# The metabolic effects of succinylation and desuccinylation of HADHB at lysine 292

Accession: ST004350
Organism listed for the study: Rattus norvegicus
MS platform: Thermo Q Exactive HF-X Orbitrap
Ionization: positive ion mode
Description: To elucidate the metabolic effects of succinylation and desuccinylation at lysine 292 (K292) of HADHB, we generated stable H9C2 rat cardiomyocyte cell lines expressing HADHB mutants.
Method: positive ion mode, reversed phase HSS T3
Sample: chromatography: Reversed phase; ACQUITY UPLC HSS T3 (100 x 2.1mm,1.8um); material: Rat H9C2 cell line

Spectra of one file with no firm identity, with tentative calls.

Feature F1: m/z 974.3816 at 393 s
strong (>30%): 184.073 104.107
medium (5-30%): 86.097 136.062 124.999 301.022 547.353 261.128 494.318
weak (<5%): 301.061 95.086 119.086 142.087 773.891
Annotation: Small ions: 104.107 C5H14NO+, 86.097 C5H12N+. Commonly read as 104.107 (choline), though other structures fit.

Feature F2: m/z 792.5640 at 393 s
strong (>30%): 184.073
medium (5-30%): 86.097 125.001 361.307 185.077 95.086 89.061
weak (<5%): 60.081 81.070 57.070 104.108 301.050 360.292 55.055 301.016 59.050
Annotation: Small ions: 95.086 C7H11+, 86.097 C5H12N+.

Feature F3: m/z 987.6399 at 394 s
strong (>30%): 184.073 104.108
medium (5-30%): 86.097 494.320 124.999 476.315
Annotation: Best ion formula, uncertain: C48H97N2O14P2+. Confidence 0.88.

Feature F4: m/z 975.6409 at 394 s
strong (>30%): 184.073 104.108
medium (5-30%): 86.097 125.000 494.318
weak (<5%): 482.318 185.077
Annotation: Small ions: 104.108 C5H14NO+, 86.097 C5H12N+. Commonly read as 104.108 (choline), though other structures fit.

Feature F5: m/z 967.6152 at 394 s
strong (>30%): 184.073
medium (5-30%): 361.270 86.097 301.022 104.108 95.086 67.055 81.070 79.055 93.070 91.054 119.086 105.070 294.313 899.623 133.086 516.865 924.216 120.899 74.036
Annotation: Small ions: 104.108 C5H14NO+, 95.086 C7H11+, 93.070 C7H9+, 91.054 C7H7+, 86.097 C5H12N+, 81.070 C6H9+, 79.055 C6H7+, 67.055 C5H7+. Commonly read as 104.108 (choline), though other structures fit.

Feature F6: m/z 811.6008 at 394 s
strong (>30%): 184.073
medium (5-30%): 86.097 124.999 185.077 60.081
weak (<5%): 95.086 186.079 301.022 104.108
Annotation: Small ions: 86.097 C5H12N+, 60.081 C3H10N+.

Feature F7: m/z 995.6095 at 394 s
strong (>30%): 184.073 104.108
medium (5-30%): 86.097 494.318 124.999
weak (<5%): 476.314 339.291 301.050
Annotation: Small ions: 104.108 C5H14NO+, 86.097 C5H12N+. Commonly read as 104.108 (choline), though other structures fit.

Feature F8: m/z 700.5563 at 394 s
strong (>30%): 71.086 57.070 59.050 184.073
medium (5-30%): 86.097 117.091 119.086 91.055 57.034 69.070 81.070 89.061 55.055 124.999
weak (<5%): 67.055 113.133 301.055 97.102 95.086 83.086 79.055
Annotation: Small ions: 119.086 C9H11+, 117.091 C6H13O2+, 91.055 C7H7+, 86.097 C5H12N+, 81.070 C6H9+, 71.086 C5H11+, 69.070 C5H9+, 57.070 C4H9+.

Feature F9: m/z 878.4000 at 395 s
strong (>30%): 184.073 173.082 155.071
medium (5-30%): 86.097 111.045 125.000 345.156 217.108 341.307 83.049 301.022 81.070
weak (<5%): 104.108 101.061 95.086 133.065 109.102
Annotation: Small ions: 155.071 C8H11O3+, 111.045 C6H7O2+, 86.097 C5H12N+, 83.049 C5H7O+, 81.070 C6H9+.

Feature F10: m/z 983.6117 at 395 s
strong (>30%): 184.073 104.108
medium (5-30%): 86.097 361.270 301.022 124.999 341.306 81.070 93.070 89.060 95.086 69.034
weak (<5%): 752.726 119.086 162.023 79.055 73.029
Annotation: Small ions: 104.108 C5H14NO+, 95.086 C7H11+, 93.070 C7H9+, 89.060 C4H9O2+, 86.097 C5H12N+, 81.070 C6H9+, 69.034 C4H5O+. Commonly read as 104.108 (choline), though other structures fit.

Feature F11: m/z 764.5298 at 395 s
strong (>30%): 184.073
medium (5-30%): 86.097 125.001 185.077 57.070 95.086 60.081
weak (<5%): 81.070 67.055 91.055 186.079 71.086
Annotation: Small ions: 95.086 C7H11+, 86.097 C5H12N+, 60.081 C3H10N+, 57.070 C4H9+.

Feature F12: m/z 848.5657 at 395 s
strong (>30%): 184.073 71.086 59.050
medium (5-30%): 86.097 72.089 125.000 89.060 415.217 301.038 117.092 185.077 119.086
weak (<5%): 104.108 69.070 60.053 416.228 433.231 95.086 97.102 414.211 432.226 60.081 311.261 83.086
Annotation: Small ions: 119.086 C9H11+, 117.092 C6H13O2+, 89.060 C4H9O2+, 86.097 C5H12N+, 71.086 C5H11+, 59.050 C3H7O+.

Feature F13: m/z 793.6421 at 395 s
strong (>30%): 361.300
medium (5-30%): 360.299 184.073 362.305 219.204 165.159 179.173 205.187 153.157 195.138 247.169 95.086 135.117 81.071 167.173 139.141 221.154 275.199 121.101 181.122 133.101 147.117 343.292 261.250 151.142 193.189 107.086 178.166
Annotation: Small ions: 147.117 C11H15+, 135.117 C10H15+, 133.101 C10H13+, 121.101 C9H13+, 107.086 C8H11+, 95.086 C7H11+, 81.071 C6H9+.

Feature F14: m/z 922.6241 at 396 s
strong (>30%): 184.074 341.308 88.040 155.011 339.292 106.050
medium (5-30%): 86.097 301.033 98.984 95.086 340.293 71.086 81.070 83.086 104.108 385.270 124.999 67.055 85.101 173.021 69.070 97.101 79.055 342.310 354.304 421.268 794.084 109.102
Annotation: Small ions: 106.050 C3H8NO3+, 104.108 C5H14NO+, 95.086 C7H11+, 88.040 C3H6NO2+, 86.097 C5H12N+, 83.086 C6H11+, 81.070 C6H9+, 71.086 C5H11+. Commonly read as 104.108 (choline), though other structures fit.

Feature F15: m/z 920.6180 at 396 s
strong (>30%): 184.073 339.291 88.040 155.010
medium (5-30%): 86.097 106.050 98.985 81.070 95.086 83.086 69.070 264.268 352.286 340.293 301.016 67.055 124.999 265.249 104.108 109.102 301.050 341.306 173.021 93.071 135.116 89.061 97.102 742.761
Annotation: Small ions: 106.050 C3H8NO3+, 95.086 C7H11+, 88.040 C3H6NO2+, 86.097 C5H12N+, 83.086 C6H11+, 81.070 C6H9+, 69.070 C5H9+, 67.055 C5H7+.

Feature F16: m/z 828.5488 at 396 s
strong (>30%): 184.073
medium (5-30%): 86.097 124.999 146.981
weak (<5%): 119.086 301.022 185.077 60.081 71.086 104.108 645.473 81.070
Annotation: Best ion formula, uncertain: C46H80NNaO8P+. Class: Glycerophospholipids. Confidence 0.75.

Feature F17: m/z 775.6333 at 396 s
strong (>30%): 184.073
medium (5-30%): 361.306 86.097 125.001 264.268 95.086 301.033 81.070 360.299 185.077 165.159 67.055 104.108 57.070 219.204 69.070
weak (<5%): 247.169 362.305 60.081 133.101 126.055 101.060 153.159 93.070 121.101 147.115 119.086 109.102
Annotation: Small ions: 104.108 C5H14NO+, 95.086 C7H11+, 86.097 C5H12N+, 81.070 C6H9+, 69.070 C5H9+, 67.055 C5H7+, 57.070 C4H9+.

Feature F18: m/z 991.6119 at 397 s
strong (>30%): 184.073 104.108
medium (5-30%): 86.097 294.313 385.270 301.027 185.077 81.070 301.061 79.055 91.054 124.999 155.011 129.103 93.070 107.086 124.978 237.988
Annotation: Small ions: 107.086 C8H11+, 104.108 C5H14NO+, 93.070 C7H9+, 91.054 C7H7+, 86.097 C5H12N+, 81.070 C6H9+, 79.055 C6H7+. Commonly read as 104.108 (choline), though other structures fit.

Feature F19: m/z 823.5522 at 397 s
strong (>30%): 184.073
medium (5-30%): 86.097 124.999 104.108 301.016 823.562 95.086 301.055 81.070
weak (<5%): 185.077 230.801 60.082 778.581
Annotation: Small ions: 104.108 C5H14NO+, 95.086 C7H11+, 81.070 C6H9+.
